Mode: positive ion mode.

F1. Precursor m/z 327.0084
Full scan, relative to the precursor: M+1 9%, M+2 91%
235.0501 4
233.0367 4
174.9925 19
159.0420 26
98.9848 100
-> Ion formula probably C9H19Cl3O4P+. RT = 29.7 min Collision energy 27.5.

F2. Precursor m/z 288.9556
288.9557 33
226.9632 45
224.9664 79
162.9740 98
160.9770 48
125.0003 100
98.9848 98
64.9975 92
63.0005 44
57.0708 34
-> Formula: undetermined. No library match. The spectrum may be mixed. RT = 29.3 min Collision energy 27.5.

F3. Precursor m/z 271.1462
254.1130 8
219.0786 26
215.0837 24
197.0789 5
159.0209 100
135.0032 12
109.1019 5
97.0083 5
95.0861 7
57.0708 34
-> Ion formula probably C14H24O3P+. The call may need more than this one scan. The spectrum may be mixed. RT = 29.7 min Collision energy 27.5.
Structure candidates for C14H23O3P [M+H]+, most likely first: 0.23 (2,4-ditert-butylphenyl) dihydrogen phosphite, CC(C)(C)c1ccc(OP(O)O)c(C(C)(C)C)c1; 0.77 not listed
Annotated peaks: m/z 57.0708 C4H9+; m/z 95.0861 C7H11+; m/z 109.1019 C8H13+; m/z 159.0209 C6H8O3P+; m/z 215.0837 C10H16O3P+

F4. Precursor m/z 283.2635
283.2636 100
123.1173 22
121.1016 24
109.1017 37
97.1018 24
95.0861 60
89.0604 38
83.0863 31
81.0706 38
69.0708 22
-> Likely formula C18H34O2 ([M+H]+, ion C18H35O2+). The spectrum may be mixed. RT = 29.6 min Collision energy 27.5.
Annotated peaks: m/z 69.0708 C5H9+; m/z 81.0706 C6H9+; m/z 83.0863 C6H11+; m/z 95.0861 C7H11+; m/z 97.1018 C7H13+; m/z 109.1017 C8H13+; m/z 121.1016 C9H13+; m/z 123.1173 C9H15+; m/z 283.2636 precursor

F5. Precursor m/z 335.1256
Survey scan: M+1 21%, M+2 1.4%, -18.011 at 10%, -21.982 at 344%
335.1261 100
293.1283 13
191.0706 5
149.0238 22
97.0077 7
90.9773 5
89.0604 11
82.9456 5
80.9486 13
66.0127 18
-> Ion formula C19H20NaO4+; adduct and structure open. Another ion of the same compound would help confirm this. RT = 29.7 min Collision energy 27.5.

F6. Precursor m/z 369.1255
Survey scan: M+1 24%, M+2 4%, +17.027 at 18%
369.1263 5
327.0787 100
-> Tentatively 2-Isopropylphenyl diphenyl phosphate, CC(C)c1ccccc1OP(=O)(Oc1ccccc1)Oc1ccccc1 (C21H21O4P, [M+H]+). Likely class: Organic phosphoric acids and derivatives. RT = 29.4 min Collision energy 27.5.
Structure candidates for C21H21O4P [M+H]+, most likely first: 0.57 2-Isopropylphenyl diphenyl phosphate, CC(C)c1ccccc1OP(=O)(Oc1ccccc1)Oc1ccccc1; 0.16 diphenyl (4-propan-2-ylphenyl) phosphate, CC(C)c1ccc(OP(=O)(Oc2ccccc2)Oc2ccccc2)cc1; 0.27 not listed
Annotated peaks: m/z 327.0787 C18H16O4P+; m/z 369.1263 precursor

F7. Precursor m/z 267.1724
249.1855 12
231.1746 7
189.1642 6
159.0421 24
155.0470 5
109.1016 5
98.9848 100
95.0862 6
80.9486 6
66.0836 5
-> Tentatively Tributyl phosphate, CCCCOP(=O)(OCCCC)OCCCC (C12H27O4P, [M+H]+). A better scan would help confirm this. The spectrum may be mixed. RT = 29.3 min Collision energy 27.5.
Structure candidates for C12H27O4P [M+H]+, most likely first: 0.54 Tributyl phosphate, CCCCOP(=O)(OCCCC)OCCCC; 0.05 Triisobutyl phosphate, CC(C)COP(=O)(OCC(C)C)OCC(C)C; 0.41 not listed
Annotated peaks: m/z 95.0862 C7H11+; m/z 98.9848 H4O4P+; m/z 109.1016 C8H13+; m/z 155.0470 C4H12O4P+

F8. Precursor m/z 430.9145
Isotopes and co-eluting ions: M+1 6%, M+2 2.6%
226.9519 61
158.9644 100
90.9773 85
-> Probably not a sample metabolite as such: salt cluster ion, C6H6O12Na7+. RT = 29.6 min Collision energy 27.5.

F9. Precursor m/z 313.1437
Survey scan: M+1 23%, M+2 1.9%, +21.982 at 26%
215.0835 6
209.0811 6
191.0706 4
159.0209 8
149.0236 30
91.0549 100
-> Likely Benzyl butyl phthalate, CCCCOC(=O)c1ccccc1C(=O)OCc1ccccc1 or a close isomer (C19H20O4, [M+H]+). RT = 29.6 min Collision energy 27.5.
Structure candidates for C19H20O4 [M+H]+, most likely first: 0.83 Benzyl butyl phthalate, CCCCOC(=O)c1ccccc1C(=O)OCc1ccccc1; 0.17 not listed
Annotated peaks: m/z 91.0549 C7H7+; m/z 149.0236 C8H5O3+; m/z 191.0706 C11H11O3+; m/z 209.0811 C11H13O4+

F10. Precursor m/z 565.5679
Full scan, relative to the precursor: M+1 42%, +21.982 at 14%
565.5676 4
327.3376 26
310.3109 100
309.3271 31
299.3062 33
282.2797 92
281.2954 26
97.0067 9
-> Likely N-[2-(hexadecanoylamino)ethyl]octadecanamide, CCCCCCCCCCCCCCCCCC(=O)NCCNC(=O)CCCCCCCCCCCCCCC or a close isomer (C36H72N2O2, [M+H]+). RT = 29.7 min Collision energy 27.5.
Structure candidates for C36H72N2O2 [M+H]+, most likely first: 0.73 N-[2-(hexadecanoylamino)ethyl]octadecanamide, CCCCCCCCCCCCCCCCCC(=O)NCCNC(=O)CCCCCCCCCCCCCCC; 0.27 not listed
Annotated peaks: m/z 281.2954 C18H37N2+; m/z 282.2797 C18H36NO+; m/z 299.3062 C18H39N2O+; m/z 309.3271 C20H41N2+; m/z 310.3109 C20H40NO+; m/z 327.3376 C20H43N2O+; m/z 565.5676 precursor

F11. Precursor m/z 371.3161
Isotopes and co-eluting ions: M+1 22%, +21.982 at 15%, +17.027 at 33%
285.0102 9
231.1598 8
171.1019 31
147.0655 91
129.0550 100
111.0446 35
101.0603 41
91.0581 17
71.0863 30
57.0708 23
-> [M+H]+ of C22H42O4, probably Di(2-ethylhexyl) adipate, CCCCC(CC)COC(=O)CCCCC(=O)OCC(CC)CCCC. Likely class: Fatty Acyls. RT = 29.3 min Collision energy 27.5.
Structure candidates for C22H42O4 [M+H]+, most likely first: 0.85 Di(2-ethylhexyl) adipate, CCCCC(CC)COC(=O)CCCCC(=O)OCC(CC)CCCC; 0.15 not listed
Annotated peaks: m/z 57.0708 C4H9+ (*CCCC); m/z 71.0863 C5H11+; m/z 101.0603 C5H9O2+; m/z 111.0446 C6H7O2+; m/z 129.0550 C6H9O3+; m/z 147.0655 C6H11O4+; m/z 171.1019 C9H15O3+; m/z 231.1598 C12H23O4+

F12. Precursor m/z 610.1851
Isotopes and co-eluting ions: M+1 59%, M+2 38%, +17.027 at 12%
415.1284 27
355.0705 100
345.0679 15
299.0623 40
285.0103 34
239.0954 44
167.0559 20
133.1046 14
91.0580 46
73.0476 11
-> Likely siloxane background ion. RT = 29.5 min Collision energy 27.5.

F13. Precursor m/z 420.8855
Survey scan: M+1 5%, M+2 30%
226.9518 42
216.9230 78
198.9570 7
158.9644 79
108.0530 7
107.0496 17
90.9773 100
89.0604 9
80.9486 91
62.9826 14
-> Likely inorganic or metal-containing ion. RT = 29.5 min Collision energy 27.5.

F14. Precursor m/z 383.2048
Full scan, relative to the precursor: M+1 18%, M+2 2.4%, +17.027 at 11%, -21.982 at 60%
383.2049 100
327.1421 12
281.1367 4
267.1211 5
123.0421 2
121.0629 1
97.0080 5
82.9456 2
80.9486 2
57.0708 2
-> [M+Na]+ of C18H32O7, probably Tributyl citrate, CCCCOC(=O)CC(O)(CC(=O)OCCCC)C(=O)OCCCC. Likely class: Carboxylic acids and derivatives. RT = 29.5 min Collision energy 27.5.
Structure candidates for C18H32O7 [M+Na]+, most likely first: 0.84 Tributyl citrate, CCCCOC(=O)CC(O)(CC(=O)OCCCC)C(=O)OCCCC; 0.05 tris(2-methylpropyl) 2-hydroxypropane-1,2,3-tricarboxylate, CC(C)COC(=O)CC(O)(CC(=O)OCC(C)C)C(=O)OCC(C)C; 0.11 not listed
Annotated peaks: m/z 57.0708 C4H9+ (*CCCC); m/z 121.0629 C6H10NaO+; m/z 123.0421 C5H8NaO2+; m/z 267.1211 C12H20NaO5+; m/z 281.1367 C13H22NaO5+; m/z 327.1421 C14H24NaO7+; m/z 383.2049 precursor

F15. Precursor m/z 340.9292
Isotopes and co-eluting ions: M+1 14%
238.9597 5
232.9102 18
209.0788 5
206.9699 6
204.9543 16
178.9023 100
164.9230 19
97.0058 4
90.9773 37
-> Likely inorganic or metal-containing ion. RT = 29.6 min Collision energy 27.5.

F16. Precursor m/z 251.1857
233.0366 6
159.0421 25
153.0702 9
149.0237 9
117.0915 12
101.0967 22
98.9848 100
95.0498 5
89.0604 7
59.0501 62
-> Likely formula C12H26O5 ([M+H]+, ion C12H27O5+). The spectrum may be mixed. RT = 29.5 min Collision energy 27.5.

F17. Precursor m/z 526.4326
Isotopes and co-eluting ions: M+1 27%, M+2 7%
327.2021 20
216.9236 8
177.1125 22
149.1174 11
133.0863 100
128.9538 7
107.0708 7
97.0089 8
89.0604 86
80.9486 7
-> Likely formula C27H56O8 ([M+NH4]+, ion C27H60NO8+). Likely class: Organooxygen compounds. RT = 29.5 min Collision energy 27.5.
Structure candidates for C27H56O8 [M+NH4]+, most likely first: 0.27 CCCCCCCCCCCCCOCCOCCOCCOCCOCCOCCOCCO; 0.07 CC(C)CCCCCCCCCCOCCOCCOCCOCCOCCOCCOCCO; 0.04 CCCCCCCCCCCC(C)OCCOCCOCCOCCOCCOCCOCCO (in silico); 0.62 not listed
Annotated peaks: m/z 107.0708 C4H11O3+; m/z 149.1174 C7H17O3+; m/z 327.2021 C14H31O8+

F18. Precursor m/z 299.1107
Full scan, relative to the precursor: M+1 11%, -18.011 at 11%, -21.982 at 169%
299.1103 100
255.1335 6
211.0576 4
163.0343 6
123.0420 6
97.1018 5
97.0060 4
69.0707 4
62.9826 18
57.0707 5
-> Ion formula C12H20NaO7+; adduct and structure open. RT = 29.7 min Collision energy 27.5.
Annotated peaks: m/z 57.0707 C4H9+; m/z 69.0707 C5H9+; m/z 97.1018 C7H13+; m/z 123.0420 C5H8NaO2+; m/z 211.0576 C8H12NaO5+; m/z 299.1103 precursor

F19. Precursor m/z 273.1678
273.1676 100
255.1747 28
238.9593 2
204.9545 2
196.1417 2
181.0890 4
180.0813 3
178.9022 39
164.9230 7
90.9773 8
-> Ion formula C12H26NaO5+; adduct and structure open. Another ion of the same compound would help confirm this. The spectrum may be mixed. RT = 29.7 min Collision energy 27.5.

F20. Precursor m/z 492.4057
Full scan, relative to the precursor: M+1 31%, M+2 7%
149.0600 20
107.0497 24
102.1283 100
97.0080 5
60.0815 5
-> Ion formula probably C30H54NO4+. RT = 29.6 min Collision energy 27.5.
Annotated peaks: m/z 107.0497 C7H7O+; m/z 149.0600 C9H9O2+

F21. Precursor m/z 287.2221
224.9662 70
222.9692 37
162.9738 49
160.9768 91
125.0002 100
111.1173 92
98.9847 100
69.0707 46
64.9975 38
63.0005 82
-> Likely formula C16H30O4 ([M+H]+, ion C16H31O4+). Some main peaks are unassigned, so the spectrum may be mixed. The spectrum may be mixed. RT = 29.5 min Collision energy 27.5.

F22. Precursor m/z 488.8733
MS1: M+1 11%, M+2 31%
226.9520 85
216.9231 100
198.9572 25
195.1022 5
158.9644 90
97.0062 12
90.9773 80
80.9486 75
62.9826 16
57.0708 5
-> Likely inorganic or metal-containing ion. RT = 29.7 min Collision energy 27.5.

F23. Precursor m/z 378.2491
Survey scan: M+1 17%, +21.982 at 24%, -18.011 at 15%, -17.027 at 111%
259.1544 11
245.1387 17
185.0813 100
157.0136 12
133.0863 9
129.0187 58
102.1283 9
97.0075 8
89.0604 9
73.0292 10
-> [M+NH4]+ of C18H32O7, probably Tributyl citrate, CCCCOC(=O)CC(O)(CC(=O)OCCCC)C(=O)OCCCC. RT = 29.6 min Collision energy 27.5.
Structure candidates for C18H32O7 [M+NH4]+, most likely first: 0.78 Tributyl citrate, CCCCOC(=O)CC(O)(CC(=O)OCCCC)C(=O)OCCCC; 0.05 tris(2-methylpropyl) 2-hydroxypropane-1,2,3-tricarboxylate, CC(C)COC(=O)CC(O)(CC(=O)OCC(C)C)C(=O)OCC(C)C; 0.17 not listed
Annotated peaks: m/z 73.0292 C3H5O2+; m/z 89.0604 C4H9O2+; m/z 129.0187 C5H5O4+; m/z 133.0863 C6H13O3+; m/z 157.0136 C6H5O5+; m/z 185.0813 C9H13O4+; m/z 245.1387 C12H21O5+ (*C(O)(CC(=O)OCCCC)C(=O)OCCCC); m/z 259.1544 C13H23O5+

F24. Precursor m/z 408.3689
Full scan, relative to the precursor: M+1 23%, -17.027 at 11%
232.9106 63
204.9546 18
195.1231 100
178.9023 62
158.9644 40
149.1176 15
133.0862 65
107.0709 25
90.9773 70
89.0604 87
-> Ion formula probably C22H50NO5+. RT = 29.5 min Collision energy 27.5.
Structure candidates for C22H46O5 [M+NH4]+, most likely first: 0.43 2-[2-[2-(2-tetradecoxyethoxy)ethoxy]ethoxy]ethanol, CCCCCCCCCCCCCCOCCOCCOCCOCCO; 0.57 not listed
Annotated peaks: m/z 107.0709 C4H11O3+; m/z 149.1176 C7H17O3+; m/z 195.1231 C8H19O5+

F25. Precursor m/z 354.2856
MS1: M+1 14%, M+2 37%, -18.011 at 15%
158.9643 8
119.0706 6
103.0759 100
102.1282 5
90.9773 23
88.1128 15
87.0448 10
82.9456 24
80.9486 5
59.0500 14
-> Tentatively CCCCOCCOCCOCOCCOCCOCCCC (C17H36O6, [M+NH4]+). RT = 29.3 min Collision energy 27.5.
Structure candidates for C17H36O6 [M+NH4]+, most likely first: 0.61 CCCCOCCOCCOCOCCOCCOCCCC; 0.39 not listed
Annotated peaks: m/z 59.0500 C3H7O+; m/z 87.0448 C4H7O2+; m/z 103.0759 C5H11O2+; m/z 119.0706 C5H11O3+

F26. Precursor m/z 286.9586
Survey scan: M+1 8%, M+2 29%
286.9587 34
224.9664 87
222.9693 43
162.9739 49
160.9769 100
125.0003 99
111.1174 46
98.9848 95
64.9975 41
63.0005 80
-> Ion formula C6H13Cl3O4P+; adduct and structure open. What was isolated is the M+2 isotope of that ion. RT = 29.4 min Collision energy 27.5.

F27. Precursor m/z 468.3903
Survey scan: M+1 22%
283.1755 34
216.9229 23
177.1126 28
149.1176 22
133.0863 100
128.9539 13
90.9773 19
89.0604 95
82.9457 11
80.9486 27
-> Likely formula C24H50O7 ([M+NH4]+, ion C24H54NO7+). Likely class: Organooxygen compounds. RT = 29.5 min Collision energy 27.5.
Structure candidates for C24H50O7 [M+NH4]+, most likely first: 0.29 Hexaethylene glycol monododecyl ether, CCCCCCCCCCCCOCCOCCOCCOCCOCCOCCO; 0.71 not listed
Annotated peaks: m/z 149.1176 C7H17O3+; m/z 283.1755 C12H27O7+

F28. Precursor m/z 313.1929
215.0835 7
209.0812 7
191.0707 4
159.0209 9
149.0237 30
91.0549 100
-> By mass alone: 91.0549 C7H7+. Formula candidates: C17H30O3P+, score 0.26. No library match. The spectrum may be mixed. RT = 29.3 min Collision energy 27.5.

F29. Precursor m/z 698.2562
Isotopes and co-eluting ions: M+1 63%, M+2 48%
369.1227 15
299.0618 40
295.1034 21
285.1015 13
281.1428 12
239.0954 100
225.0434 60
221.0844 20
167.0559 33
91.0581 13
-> Likely siloxane background ion. RT = 29.4 min Collision energy 27.5.

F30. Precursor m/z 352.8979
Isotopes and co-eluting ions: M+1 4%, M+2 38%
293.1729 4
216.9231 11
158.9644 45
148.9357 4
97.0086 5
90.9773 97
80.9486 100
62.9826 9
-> Likely inorganic or metal-containing ion. RT = 29.5 min Collision energy 27.5.

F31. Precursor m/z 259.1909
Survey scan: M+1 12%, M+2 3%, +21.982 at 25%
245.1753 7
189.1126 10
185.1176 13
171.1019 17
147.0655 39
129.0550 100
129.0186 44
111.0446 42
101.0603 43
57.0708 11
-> Likely formula C14H26O4 ([M+H]+, ion C14H27O4+). RT = 29.6 min Collision energy 27.5.
Structure candidates for C14H26O4 [M+H]+, most likely first: 0.30 Diisobutyl adipate, CC(C)COC(=O)CCCCC(=O)OCC(C)C; 0.21 dibutyladipate, CCCCOC(=O)CCCCC(=O)OCCCC; 0.49 not listed
Annotated peaks: m/z 57.0708 C4H9+; m/z 101.0603 C5H9O2+; m/z 111.0446 C6H7O2+; m/z 129.0550 C6H9O3+; m/z 147.0655 C6H11O4+; m/z 171.1019 C9H15O3+; m/z 185.1176 C10H17O3+; m/z 189.1126 C9H17O4+; m/z 245.1753 C13H25O4+

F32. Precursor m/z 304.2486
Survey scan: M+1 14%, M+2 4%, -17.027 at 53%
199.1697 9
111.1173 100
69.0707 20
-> [M+NH4]+ of C16H30O4, probably 2,2,4-Trimethyl-1,3-pentadienol diisobutyrate, CC(C)C(=O)OCC(C)(C)C(OC(=O)C(C)C)C(C)C. Likely class: Carboxylic acids and derivatives. RT = 29.6 min Collision energy 27.5.
Structure candidates for C16H30O4 [M+NH4]+, most likely first: 0.88 2,2,4-Trimethyl-1,3-pentadienol diisobutyrate, CC(C)C(=O)OCC(C)(C)C(OC(=O)C(C)C)C(C)C; 0.04 (3-butanoyloxy-2,2,4-trimethylpentyl) butanoate, CCCC(=O)OCC(C)(C)C(OC(=O)CCC)C(C)C; 0.08 not listed
Annotated peaks: m/z 69.0707 C5H9+; m/z 111.1173 C8H15+; m/z 199.1697 C12H23O2+

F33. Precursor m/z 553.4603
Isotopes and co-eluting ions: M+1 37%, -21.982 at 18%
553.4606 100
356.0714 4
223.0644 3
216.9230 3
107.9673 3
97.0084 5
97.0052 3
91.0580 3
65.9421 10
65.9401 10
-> Ion formula C35H62NaO3+; adduct and structure open. Another ion of the same compound would help confirm this. RT = 29.6 min Collision energy 27.5.

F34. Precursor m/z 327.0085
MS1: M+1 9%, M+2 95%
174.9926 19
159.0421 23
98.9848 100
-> Ion formula probably C9H19Cl3O4P+. RT = 29.3 min Collision energy 27.5.

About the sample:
Species: Homo sapiens
Instrument: Thermo Q Exactive Orbitrap
Material: Adipocyte spheroids
Method: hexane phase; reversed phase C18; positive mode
Time: day 0
Treatment: adipogenic differentiation cocktail
Strain: TERT-hWA
Extract: hexane phase
Study: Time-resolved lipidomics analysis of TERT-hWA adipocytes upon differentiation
